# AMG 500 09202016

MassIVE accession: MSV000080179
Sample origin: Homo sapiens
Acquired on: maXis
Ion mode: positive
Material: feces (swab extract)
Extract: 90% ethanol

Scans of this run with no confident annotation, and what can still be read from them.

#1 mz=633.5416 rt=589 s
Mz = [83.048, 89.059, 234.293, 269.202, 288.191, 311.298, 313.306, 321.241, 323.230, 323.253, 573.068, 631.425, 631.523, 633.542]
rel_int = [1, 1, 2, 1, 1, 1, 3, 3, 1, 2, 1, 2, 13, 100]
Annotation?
Fragments with one fitting formula: 89.059 C4H9O2+. Candidate ion formulas, none certain: C35H73N2O7+ (49% of fragment height). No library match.

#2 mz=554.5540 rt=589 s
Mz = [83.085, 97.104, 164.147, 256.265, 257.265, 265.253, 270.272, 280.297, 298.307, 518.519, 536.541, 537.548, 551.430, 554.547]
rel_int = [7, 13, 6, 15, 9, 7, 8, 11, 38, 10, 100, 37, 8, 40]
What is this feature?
Neutral losses: H2O to 536.541. Fragments with one fitting formula: 83.085 C6H11+. No formula scored well. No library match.

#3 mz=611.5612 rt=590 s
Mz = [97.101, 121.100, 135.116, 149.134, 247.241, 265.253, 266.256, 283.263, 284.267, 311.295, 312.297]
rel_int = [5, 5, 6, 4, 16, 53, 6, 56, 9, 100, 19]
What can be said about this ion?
Ion formula probably C38H75O5+. Another ion of the same compound would help confirm this.

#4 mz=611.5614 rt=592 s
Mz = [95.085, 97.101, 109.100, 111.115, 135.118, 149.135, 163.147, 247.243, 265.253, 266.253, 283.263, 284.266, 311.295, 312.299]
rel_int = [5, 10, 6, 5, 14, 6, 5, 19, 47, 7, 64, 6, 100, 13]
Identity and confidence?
Ion formula probably C38H75O5+. Another ion of the same compound would help confirm this.

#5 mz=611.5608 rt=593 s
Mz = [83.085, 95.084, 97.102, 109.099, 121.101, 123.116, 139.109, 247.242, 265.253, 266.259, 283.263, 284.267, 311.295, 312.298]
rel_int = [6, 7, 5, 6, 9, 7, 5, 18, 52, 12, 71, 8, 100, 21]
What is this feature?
Ion formula probably C38H75O5+. Another ion of the same compound would help confirm this.

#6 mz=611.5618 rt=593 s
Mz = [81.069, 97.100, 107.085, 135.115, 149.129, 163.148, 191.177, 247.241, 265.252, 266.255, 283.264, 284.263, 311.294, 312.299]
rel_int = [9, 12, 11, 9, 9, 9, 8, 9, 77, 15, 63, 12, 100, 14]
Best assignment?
Ion formula probably C38H75O5+. Another ion of the same compound would help confirm this.

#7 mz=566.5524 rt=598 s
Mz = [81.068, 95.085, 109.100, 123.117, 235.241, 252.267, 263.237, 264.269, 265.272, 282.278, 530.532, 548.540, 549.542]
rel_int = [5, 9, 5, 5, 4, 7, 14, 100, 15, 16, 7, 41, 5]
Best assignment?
Ion formula probably C36H72NO3+. This scan alone may not settle the call.

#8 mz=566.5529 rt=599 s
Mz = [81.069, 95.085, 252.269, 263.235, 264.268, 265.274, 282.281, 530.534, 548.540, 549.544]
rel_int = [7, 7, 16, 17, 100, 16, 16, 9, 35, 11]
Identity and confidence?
The ion is C36H72NO3+.

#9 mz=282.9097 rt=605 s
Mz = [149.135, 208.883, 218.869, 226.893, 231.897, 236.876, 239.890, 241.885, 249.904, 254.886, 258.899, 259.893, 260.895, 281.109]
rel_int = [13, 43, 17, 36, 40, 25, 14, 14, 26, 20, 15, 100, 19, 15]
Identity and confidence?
Likely inorganic or metal-containing ion.

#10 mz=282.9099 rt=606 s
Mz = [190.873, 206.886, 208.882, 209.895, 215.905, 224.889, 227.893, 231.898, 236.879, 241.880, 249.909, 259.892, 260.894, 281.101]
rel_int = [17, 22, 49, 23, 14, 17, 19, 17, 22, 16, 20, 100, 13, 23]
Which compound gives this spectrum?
Likely inorganic or metal-containing ion.

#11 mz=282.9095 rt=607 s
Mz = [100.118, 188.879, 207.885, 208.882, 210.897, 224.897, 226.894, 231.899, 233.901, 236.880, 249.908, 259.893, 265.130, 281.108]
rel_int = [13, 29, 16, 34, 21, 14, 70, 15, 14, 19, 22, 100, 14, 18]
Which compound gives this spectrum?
Likely inorganic or metal-containing ion.

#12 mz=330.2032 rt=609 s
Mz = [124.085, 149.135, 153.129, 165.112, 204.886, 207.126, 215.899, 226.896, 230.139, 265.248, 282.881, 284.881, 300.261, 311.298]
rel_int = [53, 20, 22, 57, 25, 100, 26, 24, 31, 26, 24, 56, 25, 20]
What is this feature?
No formula scored well. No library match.

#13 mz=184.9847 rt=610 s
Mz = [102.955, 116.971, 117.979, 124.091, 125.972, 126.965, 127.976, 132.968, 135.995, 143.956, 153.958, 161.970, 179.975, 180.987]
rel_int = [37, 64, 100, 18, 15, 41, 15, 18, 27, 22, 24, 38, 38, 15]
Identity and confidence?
Likely inorganic or metal-containing ion. This scan alone may not settle the call.

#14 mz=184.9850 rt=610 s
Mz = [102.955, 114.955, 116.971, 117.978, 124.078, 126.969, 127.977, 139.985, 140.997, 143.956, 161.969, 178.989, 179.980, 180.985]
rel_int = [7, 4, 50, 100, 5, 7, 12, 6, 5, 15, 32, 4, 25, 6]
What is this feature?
Likely inorganic or metal-containing ion.

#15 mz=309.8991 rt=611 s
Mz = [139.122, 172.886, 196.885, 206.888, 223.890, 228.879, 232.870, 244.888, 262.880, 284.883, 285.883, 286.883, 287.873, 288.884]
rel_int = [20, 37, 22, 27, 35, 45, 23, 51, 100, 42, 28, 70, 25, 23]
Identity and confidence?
Likely inorganic or metal-containing ion.

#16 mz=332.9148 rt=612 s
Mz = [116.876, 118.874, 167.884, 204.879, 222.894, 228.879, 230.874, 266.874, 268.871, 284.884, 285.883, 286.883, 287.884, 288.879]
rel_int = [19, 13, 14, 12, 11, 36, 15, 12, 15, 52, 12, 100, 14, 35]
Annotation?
Likely inorganic or metal-containing ion.

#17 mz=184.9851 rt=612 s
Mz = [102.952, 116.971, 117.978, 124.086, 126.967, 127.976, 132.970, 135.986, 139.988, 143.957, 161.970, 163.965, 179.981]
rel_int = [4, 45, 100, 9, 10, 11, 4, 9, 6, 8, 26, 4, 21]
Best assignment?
Likely inorganic or metal-containing ion.

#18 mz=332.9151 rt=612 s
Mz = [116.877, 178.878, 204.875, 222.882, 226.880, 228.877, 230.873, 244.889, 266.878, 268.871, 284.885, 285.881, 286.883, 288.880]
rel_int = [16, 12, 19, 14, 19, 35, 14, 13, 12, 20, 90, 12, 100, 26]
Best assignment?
Likely inorganic or metal-containing ion.

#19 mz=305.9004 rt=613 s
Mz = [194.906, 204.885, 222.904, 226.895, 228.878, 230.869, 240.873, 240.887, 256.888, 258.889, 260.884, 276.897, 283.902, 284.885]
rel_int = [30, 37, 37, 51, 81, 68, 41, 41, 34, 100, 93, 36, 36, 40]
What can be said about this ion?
Likely inorganic or metal-containing ion.

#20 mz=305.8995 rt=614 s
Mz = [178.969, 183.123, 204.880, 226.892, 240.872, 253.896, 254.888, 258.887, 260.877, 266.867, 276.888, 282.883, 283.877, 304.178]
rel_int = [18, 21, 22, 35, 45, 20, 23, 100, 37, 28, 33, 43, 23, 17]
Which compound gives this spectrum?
Likely inorganic or metal-containing ion.

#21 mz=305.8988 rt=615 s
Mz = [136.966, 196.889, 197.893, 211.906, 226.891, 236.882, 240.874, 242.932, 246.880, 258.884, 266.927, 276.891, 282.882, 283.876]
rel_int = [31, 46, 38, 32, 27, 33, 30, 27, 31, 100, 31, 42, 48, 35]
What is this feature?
Likely inorganic or metal-containing ion.

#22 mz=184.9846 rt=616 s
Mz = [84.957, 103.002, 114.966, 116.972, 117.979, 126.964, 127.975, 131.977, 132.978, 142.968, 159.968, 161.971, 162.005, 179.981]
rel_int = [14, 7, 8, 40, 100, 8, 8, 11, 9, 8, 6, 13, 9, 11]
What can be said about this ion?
Likely inorganic or metal-containing ion.

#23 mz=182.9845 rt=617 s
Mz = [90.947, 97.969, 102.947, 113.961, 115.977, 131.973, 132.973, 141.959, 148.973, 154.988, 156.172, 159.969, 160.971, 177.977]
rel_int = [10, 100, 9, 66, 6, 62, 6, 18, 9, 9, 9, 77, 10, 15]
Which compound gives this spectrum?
Likely inorganic or metal-containing ion.

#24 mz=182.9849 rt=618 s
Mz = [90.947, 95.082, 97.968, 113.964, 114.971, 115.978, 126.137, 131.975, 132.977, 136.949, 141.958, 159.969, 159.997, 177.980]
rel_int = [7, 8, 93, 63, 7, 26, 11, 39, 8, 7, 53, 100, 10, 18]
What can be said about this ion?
Likely inorganic or metal-containing ion.

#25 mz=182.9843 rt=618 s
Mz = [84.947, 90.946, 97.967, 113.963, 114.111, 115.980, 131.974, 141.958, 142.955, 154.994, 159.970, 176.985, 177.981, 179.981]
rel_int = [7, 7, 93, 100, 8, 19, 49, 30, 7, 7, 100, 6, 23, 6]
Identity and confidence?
Likely inorganic or metal-containing ion.

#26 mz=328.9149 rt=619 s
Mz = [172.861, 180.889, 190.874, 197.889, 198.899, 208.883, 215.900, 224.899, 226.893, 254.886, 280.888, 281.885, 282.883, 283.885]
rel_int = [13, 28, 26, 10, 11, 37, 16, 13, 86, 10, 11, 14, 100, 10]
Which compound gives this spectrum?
Likely inorganic or metal-containing ion.

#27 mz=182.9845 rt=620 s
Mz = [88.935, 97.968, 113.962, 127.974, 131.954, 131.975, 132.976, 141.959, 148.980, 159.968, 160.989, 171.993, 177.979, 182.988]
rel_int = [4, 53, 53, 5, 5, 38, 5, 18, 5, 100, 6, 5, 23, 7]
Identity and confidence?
Likely inorganic or metal-containing ion.

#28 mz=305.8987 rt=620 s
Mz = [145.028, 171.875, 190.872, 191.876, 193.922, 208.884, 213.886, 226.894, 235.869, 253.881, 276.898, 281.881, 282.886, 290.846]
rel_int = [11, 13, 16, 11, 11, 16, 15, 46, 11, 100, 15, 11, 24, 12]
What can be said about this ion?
Likely inorganic or metal-containing ion.

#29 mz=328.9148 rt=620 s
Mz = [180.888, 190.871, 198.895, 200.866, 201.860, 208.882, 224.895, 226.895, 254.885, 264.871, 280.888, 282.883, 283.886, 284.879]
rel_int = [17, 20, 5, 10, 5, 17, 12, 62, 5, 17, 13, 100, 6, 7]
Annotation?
Likely inorganic or metal-containing ion.
